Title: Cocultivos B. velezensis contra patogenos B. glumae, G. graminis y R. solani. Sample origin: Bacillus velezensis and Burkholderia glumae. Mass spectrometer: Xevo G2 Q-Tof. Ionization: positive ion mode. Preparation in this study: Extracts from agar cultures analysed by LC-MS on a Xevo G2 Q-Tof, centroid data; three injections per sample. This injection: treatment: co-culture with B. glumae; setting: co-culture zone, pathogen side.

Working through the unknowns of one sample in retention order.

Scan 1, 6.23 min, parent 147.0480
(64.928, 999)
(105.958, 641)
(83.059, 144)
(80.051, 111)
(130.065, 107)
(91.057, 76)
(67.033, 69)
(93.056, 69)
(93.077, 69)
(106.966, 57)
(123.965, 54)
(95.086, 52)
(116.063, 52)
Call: Reads as inorganic or metal-containing ion. This scan alone may not settle the call.

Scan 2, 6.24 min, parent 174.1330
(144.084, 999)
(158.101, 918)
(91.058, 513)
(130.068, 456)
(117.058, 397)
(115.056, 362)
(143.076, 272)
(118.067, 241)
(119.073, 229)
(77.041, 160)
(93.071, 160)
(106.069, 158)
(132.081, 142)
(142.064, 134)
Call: Neutral losses: C5H8 to 106.069.

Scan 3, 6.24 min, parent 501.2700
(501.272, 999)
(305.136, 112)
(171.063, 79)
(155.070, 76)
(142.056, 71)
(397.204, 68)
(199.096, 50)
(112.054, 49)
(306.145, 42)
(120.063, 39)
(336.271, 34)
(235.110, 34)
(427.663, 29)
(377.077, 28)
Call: Unknown.

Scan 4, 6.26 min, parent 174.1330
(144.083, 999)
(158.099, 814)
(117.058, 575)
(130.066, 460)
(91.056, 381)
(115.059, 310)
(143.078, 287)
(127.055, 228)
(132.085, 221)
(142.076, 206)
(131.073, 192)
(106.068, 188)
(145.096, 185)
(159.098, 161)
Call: Neutral losses: C3H6 to 132.085, C3H9N to 115.059.

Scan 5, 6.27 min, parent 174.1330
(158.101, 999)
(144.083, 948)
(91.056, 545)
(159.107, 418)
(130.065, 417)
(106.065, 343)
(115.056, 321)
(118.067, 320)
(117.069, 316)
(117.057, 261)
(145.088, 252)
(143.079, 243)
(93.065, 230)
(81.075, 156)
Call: Unassigned.

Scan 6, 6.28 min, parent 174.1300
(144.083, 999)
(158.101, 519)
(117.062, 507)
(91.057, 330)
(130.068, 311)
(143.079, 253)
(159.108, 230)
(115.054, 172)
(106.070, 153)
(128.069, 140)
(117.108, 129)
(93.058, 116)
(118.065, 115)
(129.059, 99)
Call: No confident match or formula.

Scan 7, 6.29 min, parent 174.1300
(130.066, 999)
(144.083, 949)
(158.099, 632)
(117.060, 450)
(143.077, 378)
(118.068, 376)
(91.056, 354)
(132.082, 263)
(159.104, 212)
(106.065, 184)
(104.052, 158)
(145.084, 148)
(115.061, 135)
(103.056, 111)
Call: Neutral losses: C3H6 to 132.082, C4H8 to 118.068. Low-mass fragments fit 132.082 C9H10N+, 130.066 C9H8N+.

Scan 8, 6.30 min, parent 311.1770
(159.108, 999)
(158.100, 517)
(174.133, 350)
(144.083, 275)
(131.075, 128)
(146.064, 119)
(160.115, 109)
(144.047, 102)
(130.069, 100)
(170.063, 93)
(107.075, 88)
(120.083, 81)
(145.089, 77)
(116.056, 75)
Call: Unknown.

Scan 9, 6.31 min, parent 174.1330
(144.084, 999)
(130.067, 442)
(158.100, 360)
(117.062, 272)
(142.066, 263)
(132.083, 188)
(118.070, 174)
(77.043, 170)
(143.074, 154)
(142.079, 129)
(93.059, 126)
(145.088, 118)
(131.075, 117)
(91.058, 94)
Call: Neutral losses: C4H8 to 118.070.

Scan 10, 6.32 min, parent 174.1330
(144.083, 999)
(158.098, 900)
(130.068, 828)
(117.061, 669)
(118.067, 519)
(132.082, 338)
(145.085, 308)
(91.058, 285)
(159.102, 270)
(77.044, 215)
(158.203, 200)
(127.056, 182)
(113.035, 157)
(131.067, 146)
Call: No annotation.

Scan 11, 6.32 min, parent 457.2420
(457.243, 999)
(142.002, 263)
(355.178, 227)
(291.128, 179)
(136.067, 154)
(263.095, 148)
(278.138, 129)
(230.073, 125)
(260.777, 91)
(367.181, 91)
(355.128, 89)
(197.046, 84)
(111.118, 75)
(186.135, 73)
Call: Low-mass fragments fit 111.118 C8H15+.

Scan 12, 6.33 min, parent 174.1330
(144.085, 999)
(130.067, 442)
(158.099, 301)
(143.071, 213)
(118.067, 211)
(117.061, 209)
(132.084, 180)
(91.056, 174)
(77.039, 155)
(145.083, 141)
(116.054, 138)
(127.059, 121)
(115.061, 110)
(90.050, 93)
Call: No confident match or formula.

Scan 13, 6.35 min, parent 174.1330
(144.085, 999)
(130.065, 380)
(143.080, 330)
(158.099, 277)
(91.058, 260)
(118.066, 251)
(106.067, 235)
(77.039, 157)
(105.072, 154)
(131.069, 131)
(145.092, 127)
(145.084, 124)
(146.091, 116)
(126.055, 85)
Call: Not annotated.

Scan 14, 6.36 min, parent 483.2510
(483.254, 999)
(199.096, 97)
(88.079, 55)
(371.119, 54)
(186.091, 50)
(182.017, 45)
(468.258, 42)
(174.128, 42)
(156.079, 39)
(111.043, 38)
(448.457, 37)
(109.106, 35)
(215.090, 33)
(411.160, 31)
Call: Low-mass fragments fit 174.128 C12H16N+.

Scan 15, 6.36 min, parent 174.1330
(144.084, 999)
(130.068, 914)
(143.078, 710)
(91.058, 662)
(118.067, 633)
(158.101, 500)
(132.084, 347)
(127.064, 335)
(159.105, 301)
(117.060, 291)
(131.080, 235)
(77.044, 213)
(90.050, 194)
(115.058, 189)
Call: Neutral losses: C3H9N to 115.058.
